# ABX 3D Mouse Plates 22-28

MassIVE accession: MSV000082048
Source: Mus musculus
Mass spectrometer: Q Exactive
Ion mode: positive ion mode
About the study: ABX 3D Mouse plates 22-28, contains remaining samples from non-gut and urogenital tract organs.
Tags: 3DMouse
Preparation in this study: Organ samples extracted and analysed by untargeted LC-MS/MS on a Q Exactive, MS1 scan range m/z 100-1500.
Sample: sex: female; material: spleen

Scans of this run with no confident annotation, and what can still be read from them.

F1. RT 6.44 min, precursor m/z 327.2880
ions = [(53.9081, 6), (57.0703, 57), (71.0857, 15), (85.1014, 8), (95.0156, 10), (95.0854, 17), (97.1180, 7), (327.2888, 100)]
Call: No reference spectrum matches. Tentative formulas, best first: C20H39O3+, score 0.64. Assuming C20H39O3+: fragment formulas: 95.0854 C7H11+, 85.1014 C6H13+, 71.0857 C5H11+, 57.0703 C4H9+.

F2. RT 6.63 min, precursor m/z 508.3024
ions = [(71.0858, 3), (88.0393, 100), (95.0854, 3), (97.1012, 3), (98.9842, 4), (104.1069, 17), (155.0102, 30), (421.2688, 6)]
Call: Best ion formula, uncertain: C24H47NO8P+.
Peak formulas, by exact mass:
- 155.0102 = C3H8O5P+
- 104.1069 = C5H14NO+
- 98.9842 = H4O4P+
- 88.0393 = C3H6NO2+

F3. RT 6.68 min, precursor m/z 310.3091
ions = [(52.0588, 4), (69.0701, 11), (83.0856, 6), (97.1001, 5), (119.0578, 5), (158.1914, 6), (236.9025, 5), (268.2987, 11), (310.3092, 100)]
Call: Best ion formula, uncertain: C20H40NO+.
Peak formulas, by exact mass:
- 310.3092 = precursor
- 268.2987 = C18H38N+ (loss of C2H2O)
- 83.0856 = C6H11+
- 69.0701 = C5H9+

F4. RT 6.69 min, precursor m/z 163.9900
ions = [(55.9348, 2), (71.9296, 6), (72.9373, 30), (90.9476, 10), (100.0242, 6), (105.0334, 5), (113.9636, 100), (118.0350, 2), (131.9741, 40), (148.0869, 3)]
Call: Likely inorganic or metal-containing ion.

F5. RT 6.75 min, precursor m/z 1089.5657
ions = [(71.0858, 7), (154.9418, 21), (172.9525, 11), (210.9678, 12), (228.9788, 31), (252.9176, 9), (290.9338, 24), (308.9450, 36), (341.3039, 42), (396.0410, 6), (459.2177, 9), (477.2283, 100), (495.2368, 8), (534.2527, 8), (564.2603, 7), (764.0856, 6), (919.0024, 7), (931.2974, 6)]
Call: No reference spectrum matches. Formula: undetermined. Fragments with one fitting formula: 71.0858 C5H11+.

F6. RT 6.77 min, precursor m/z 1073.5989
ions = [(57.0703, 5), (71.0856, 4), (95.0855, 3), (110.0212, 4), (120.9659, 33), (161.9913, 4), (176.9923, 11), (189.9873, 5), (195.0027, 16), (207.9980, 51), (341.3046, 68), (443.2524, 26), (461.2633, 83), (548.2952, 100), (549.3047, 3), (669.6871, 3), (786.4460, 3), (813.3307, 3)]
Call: Ion formula C48H96N2NaO18P2+; adduct and structure open.
Peak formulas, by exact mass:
- 207.9980 = C3H8NNaO6P+
- 189.9873 = C3H6NNaO5P+
- 176.9923 = C3H7NaO5P+
- 57.0703 = C4H9+

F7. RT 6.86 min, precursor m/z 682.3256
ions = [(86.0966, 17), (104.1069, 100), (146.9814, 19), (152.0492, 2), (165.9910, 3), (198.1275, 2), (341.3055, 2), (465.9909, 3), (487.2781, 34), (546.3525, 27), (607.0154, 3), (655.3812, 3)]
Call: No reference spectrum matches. Formula: undetermined. Fragments with one fitting formula: 104.1069 C5H14NO+, 86.0966 C5H12N+.

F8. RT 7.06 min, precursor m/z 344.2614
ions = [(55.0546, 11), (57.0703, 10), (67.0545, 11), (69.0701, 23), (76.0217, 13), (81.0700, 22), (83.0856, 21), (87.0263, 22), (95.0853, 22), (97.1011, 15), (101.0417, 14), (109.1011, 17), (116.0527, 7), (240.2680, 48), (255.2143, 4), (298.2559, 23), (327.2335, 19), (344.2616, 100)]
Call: C19H38NO2S+; most likely C19H37NO2S as [M+H]+. No structure assigned.
Possible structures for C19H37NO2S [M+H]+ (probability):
- CCCCCCCCCCCCCCCC1NC(C(=O)O)CS1 (in silico): 22%
- none of these: 78%
Peak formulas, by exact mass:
- 344.2616 = precursor
- 298.2559 = C18H36NS+ (loss of CH2O2)
- 255.2143 = C16H31S+ (loss of C3H7NO2)
- 240.2680 = C16H34N+
- 116.0527 = C5H10NS+
- 109.1011 = C8H13+
- 101.0417 = C5H9S+
- 97.1011 = C7H13+
- 95.0853 = C7H11+
- 87.0263 = C4H7S+
- 83.0856 = C6H11+
- 81.0700 = C6H9+
- 76.0217 = C2H6NS+
- 69.0701 = C5H9+
- 67.0545 = C5H7+
- 57.0703 = C4H9+
- 55.0546 = C4H7+

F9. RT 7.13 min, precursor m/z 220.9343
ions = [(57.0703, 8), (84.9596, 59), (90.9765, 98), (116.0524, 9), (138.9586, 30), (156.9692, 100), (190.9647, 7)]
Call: Likely inorganic or metal-containing ion.

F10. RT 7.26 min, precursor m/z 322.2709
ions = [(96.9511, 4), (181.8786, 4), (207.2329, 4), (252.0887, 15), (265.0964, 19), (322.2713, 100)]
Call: Ion formula C18H37NNaO2+; adduct and structure open. This ion alone may not settle the call.

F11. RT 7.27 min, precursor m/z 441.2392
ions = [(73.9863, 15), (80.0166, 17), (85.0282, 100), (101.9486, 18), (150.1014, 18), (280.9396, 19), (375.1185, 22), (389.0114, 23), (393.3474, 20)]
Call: Best ion formula, uncertain: C25H38KO4+. This ion alone may not settle the call.

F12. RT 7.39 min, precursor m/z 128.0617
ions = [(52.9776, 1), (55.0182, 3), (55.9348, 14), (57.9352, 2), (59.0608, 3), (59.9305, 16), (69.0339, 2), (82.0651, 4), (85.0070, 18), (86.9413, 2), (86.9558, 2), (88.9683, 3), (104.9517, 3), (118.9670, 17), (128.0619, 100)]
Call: Likely inorganic or metal-containing ion.

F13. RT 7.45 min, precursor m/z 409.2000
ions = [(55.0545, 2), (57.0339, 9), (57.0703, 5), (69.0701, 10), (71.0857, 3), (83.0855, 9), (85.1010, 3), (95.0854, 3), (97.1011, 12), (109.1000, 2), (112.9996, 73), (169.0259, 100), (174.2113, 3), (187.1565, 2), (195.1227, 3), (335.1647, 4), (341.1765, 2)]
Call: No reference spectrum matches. Formula: undetermined. Fragments with one fitting formula: 97.1011 C7H13+, 83.0855 C6H11+, 69.0701 C5H9+, 57.0339 C3H5O+.

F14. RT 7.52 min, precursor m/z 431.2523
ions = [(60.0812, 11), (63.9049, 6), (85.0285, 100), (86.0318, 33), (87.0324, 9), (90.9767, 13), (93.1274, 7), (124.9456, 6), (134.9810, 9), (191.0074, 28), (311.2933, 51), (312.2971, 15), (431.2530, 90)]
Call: C20H41NaO6P+; most likely C20H41O6P as [M+Na]+. No structure assigned. This scan alone may not settle the call.
Possible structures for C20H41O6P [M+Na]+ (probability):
- CCCCCCCCCCCCCCCC1OCC(COP(=O)(O)OC)O1 (in silico): 10%
- none of these: 90%
Peak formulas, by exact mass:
- 431.2530 = precursor
- 191.0074 = C4H9NaO5P+
- 134.9810 = CH5NaO4P+
- 85.0285 = C4H5O2+

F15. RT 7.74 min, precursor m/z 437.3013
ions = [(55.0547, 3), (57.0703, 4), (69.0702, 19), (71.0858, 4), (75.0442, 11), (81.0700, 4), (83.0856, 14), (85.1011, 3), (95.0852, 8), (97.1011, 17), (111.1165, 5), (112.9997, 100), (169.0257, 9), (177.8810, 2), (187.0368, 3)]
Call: C22H46O6P+; most likely C22H45O6P as [M+H]+. No structure assigned. Likely class: Glycerophospholipids.
Possible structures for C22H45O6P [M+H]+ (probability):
- CCCCCCCCC=CCCCCCCCCOCC(O)COP(=O)(O)OC (in silico): 18%
- none of these: 82%
Peak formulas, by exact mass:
- 169.0257 = C4H10O5P+
- 112.9997 = CH6O4P+
- 111.1165 = C8H15+
- 97.1011 = C7H13+
- 95.0852 = C7H11+
- 83.0856 = C6H11+
- 81.0700 = C6H9+
- 75.0442 = C3H7O2+
- 71.0858 = C5H11+
- 69.0702 = C5H9+
- 57.0703 = C4H9+
